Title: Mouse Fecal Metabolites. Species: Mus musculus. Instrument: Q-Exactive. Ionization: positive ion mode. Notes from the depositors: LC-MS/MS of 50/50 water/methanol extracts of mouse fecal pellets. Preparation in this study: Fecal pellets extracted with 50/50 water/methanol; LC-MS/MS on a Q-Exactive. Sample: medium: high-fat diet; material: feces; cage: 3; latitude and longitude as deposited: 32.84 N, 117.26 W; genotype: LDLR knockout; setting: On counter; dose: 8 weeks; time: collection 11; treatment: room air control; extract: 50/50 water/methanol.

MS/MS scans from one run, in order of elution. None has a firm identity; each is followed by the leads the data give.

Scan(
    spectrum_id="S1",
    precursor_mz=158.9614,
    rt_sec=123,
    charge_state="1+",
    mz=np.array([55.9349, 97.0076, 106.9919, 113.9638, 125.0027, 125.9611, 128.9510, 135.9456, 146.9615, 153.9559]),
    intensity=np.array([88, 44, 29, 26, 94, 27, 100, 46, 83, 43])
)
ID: Reads as inorganic or metal-containing ion.

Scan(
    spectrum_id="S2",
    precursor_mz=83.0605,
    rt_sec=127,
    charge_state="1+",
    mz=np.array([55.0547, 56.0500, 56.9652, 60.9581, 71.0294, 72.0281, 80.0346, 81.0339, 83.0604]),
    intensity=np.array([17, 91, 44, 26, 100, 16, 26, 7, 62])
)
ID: Ion formula C4H7N2+; adduct and structure open. This scan alone may not settle the call. Much of the strong signal is not assigned to this ion.

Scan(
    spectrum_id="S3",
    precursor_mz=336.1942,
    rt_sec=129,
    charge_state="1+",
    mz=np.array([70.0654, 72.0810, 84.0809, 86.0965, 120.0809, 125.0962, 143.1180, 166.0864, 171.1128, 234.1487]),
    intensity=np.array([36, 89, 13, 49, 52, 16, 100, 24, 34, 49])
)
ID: Ion formula probably C17H26N3O4+. This scan alone may not settle the call.
Candidates for C17H25N3O4 [M+H]+, with the chance of each: Ala-Val-Phe, CC(N)C(=O)NC(C(=O)NC(Cc1ccccc1)C(=O)O)C(C)C: 7%; Gly-Leu-Phe, CC(C)CC(NC(=O)CN)C(=O)NC(Cc1ccccc1)C(=O)O: 7%; something else: 86%
Fragment ions: 234.1487 C14H20NO2+; 171.1128 C8H15N2O2+; 166.0864 C9H12NO2+; 143.1180 C7H15N2O+; 125.0962 C8H13O+; 120.0809 C8H10N+; 86.0965 C5H12N+; 84.0809 C5H10N+; 72.0810 C4H10N+; 70.0654 C4H8N+
